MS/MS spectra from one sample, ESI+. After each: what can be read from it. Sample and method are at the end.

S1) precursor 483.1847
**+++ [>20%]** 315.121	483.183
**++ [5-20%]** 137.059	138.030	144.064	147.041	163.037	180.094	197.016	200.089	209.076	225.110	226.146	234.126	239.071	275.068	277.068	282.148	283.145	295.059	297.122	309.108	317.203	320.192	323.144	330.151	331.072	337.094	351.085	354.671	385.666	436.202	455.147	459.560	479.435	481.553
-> Likely CC(CCc1ccc(O)cc1)OC1OC(COC2OCC(O)(CO)C2O)C(O)C(O)C1O or a close isomer (C21H32O11, [M+Na]+). This ion alone may not settle the call. Retention time: 2.4 min.

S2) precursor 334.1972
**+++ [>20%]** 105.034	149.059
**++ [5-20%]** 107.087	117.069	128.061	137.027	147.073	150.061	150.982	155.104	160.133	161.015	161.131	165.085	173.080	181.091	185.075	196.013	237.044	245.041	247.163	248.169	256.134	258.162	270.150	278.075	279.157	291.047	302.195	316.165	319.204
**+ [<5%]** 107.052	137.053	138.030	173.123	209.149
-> Best ion formula, uncertain: C19H28NO4+. A better scan would help confirm this. Retention time: 2.5 min.

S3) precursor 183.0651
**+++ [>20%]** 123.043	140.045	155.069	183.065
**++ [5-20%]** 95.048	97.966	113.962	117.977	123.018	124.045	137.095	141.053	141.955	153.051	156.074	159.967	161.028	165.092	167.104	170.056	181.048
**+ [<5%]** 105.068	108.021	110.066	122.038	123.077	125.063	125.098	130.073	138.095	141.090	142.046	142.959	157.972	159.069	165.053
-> Main product ions: 165.053 C9H9O3+, 155.069 C8H11O3+, 141.053 C7H9O3+, 123.043 C7H7O2+, 105.068 C8H9+, 95.048 C6H7O+. [M+H]+ of C9H10O4; best candidate, uncertain: Syringaldehyde, COc1cc(C=O)cc(OC)c1O. Class: Phenols. Retention time: 2.5 min.
Ranked candidates for C9H10O4 [M+H]+: 0.65 Syringaldehyde, COc1cc(C=O)cc(OC)c1O; 0.35 not listed

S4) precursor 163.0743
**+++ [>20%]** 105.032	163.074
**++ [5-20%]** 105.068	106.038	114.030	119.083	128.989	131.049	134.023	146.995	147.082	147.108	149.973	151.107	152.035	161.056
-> Best ion formula, uncertain: C10H11O2+. A better scan would help confirm this. Retention time: 2.6 min.

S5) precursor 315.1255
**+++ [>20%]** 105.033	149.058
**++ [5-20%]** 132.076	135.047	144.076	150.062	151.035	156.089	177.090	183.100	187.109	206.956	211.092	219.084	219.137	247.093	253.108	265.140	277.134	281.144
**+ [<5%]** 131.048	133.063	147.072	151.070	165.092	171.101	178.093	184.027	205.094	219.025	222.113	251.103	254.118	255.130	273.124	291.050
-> Assigned ions: 149.058 C9H9O2+, 105.033 C7H5O+. [M+H]+ of C18H18O5; best candidate, uncertain: Diethylene glycol dibenzoate, O=C(OCCOCCOC(=O)c1ccccc1)c1ccccc1. Retention time: 2.6 min.
Ranked candidates for C18H18O5 [M+H]+: 0.60 Diethylene glycol dibenzoate, O=C(OCCOCCOC(=O)c1ccccc1)c1ccccc1; 0.40 not listed

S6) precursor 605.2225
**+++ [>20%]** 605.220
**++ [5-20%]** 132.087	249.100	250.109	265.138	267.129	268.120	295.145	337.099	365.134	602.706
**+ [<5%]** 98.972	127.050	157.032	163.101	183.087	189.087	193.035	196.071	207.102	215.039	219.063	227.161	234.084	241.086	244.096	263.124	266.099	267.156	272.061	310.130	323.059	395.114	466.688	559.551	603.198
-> [M+Na]+ of C28H38O13; a weak lead is Lyoniresinol 9'-glucoside, COc1cc(C2c3c(cc(OC)c(O)c3OC)CC(CO)C2COC2OC(CO)C(O)C(O)C2O)cc(OC)c1O or something close to it. A better scan would help confirm this. Retention time: 2.6 min.
Ranked candidates for C28H38O13 [M+Na]+: 0.52 Lyoniresinol 9'-glucoside, COc1cc(C2c3c(cc(OC)c(O)c3OC)CC(CO)C2COC2OC(CO)C(O)C(O)C2O)cc(OC)c1O; 0.48 not listed

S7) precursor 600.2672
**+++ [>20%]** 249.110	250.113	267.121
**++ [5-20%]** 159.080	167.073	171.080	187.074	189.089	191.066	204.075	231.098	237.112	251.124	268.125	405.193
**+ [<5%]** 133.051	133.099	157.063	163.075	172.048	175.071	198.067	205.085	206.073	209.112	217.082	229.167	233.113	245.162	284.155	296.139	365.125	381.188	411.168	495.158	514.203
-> Peaks explained: 267.121 C14H19O5+, 249.110 C14H17O4+. [M+NH4]+ of C28H38O13; a weak lead is Lyoniresinol 9'-glucoside, COc1cc(C2c3c(cc(OC)c(O)c3OC)CC(CO)C2COC2OC(CO)C(O)C(O)C2O)cc(OC)c1O or something close to it. Class: Lignan glycosides. Retention time: 2.6 min.
Ranked candidates for C28H38O13 [M+NH4]+: 0.54 Lyoniresinol 9'-glucoside, COc1cc(C2c3c(cc(OC)c(O)c3OC)CC(CO)C2COC2OC(CO)C(O)C(O)C2O)cc(OC)c1O; 0.17 Lyoniresinol 9-glucoside, COc1cc(C2c3c(cc(OC)c(O)c3OC)CC(COC3OC(CO)C(O)C(O)C3O)C2CO)cc(OC)c1O; 0.29 not listed

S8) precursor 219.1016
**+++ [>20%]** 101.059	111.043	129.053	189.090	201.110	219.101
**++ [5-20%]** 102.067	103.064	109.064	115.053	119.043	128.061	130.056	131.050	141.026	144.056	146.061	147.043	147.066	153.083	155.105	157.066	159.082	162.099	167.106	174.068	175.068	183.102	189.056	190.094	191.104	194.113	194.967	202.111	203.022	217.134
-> Main product ions: 189.090 C12H13O2+, 129.053 C6H9O3+, 111.043 C6H7O2+, 101.059 C5H9O2+. Best ion formula, uncertain: C13H15O3+. Retention time: 2.6 min.

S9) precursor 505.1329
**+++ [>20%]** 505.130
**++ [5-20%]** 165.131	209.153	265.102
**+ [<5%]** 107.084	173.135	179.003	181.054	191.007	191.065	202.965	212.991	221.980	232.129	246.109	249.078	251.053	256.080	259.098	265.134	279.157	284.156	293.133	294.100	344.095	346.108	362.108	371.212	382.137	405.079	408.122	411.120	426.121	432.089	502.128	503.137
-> Best ion formula, uncertain: C22H26NaO12+. This ion alone may not settle the call. Retention time: 2.8 min.

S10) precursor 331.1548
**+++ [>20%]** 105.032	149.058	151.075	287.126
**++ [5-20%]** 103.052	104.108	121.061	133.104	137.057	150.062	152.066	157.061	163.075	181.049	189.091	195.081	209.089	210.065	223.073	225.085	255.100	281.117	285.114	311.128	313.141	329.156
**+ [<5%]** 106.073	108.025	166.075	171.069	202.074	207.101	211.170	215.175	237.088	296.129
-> Fragment formulas: 287.126 C17H19O4+, 151.075 C9H11O2+, 149.058 C9H9O2+, 105.032 C7H5O+. Ion C19H23O5+, likely [M+H]+ of C19H22O5; structure open. Retention time: 2.8 min.

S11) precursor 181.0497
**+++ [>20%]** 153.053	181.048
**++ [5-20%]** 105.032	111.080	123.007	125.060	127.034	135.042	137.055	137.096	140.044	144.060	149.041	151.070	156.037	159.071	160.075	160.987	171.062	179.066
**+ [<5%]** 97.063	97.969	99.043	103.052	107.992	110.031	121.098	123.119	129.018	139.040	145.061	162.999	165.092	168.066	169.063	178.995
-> Best ion formula, uncertain: C9H9O4+. Retention time: 2.8 min.

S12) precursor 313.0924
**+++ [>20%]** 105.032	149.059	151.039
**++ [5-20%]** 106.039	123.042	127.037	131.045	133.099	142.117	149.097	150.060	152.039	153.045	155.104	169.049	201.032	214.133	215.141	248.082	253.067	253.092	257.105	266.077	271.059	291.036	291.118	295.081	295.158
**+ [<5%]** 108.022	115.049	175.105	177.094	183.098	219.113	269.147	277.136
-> Best ion formula, uncertain: C14H17O8+. A better scan would help confirm this. Retention time: 2.8 min.

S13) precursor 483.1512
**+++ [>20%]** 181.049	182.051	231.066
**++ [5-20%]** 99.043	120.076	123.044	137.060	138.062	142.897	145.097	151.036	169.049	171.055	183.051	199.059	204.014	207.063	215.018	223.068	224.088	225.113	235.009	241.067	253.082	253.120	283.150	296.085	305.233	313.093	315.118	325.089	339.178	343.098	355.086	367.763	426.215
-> Ion C22H27O12+, likely [M+H]+ of C22H26O12; structure open. Class: Tannins. A better scan would help confirm this. Retention time: 2.8 min.
Ranked candidates for C22H26O12 [M+H]+: 0.17 4-Hydroxy-2-methoxyphenol 1-O-(6-O-syringoyl)glucoside, COc1cc(O)ccc1OC1OC(COC(=O)c2cc(OC)c(O)c(OC)c2)C(O)C(O)C1O; 0.15 COc1cc(OC2OC(COC(=O)c3cc(OC)c(O)c(OC)c3)C(O)C(O)C2O)ccc1O; 0.68 not listed

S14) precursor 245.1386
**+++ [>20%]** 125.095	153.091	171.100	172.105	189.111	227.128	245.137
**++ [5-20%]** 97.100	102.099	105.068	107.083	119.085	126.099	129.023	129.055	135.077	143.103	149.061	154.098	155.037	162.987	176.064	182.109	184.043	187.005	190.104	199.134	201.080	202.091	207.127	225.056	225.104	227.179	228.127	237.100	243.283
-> Fragment formulas: 189.111 C9H17O4+, 171.100 C9H15O3+. Best ion formula, uncertain: C12H21O5+. Retention time: 2.9 min.

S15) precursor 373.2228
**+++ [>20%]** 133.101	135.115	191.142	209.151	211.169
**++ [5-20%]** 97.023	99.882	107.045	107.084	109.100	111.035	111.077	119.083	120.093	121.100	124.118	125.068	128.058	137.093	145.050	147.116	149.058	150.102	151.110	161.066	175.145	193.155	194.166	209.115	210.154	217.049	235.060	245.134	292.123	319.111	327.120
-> Fragments: 211.169 C13H23O2+, 209.151 C13H21O2+. Ion C19H33O7+, likely [M+H]+ of C19H32O7; structure open. Retention time: 2.9 min.
Ranked candidates for C19H32O7 [M+H]+: 0.21 CC1=CC(=O)CC(C)(C)C1CCC(C)OC1OC(CO)C(O)C(O)C1O; 0.03 Megastigm-5-en-4-one 9-glucoside, CC1=C(CCC(C)OC2OC(CO)C(O)C(O)C2O)C(C)(C)CCC1=O; 0.76 not listed

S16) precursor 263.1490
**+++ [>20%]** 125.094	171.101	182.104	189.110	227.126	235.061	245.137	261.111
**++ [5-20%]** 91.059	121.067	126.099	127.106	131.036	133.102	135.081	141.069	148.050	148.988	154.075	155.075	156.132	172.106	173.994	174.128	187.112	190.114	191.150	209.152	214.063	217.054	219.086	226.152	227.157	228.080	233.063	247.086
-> Fragment formulas: 245.137 C12H21O5+, 227.126 C12H19O4+, 125.094 C8H13O+. Tentatively the lipid MG 9:1;O2 (C12H22O6, [M+H]+). Retention time: 2.9 min.

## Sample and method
Sample origin: Homo sapiens
MS platform: maXis
Study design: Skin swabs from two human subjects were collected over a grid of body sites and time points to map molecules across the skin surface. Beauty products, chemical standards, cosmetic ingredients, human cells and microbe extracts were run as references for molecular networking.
Sample metadata: material: skin swab
Data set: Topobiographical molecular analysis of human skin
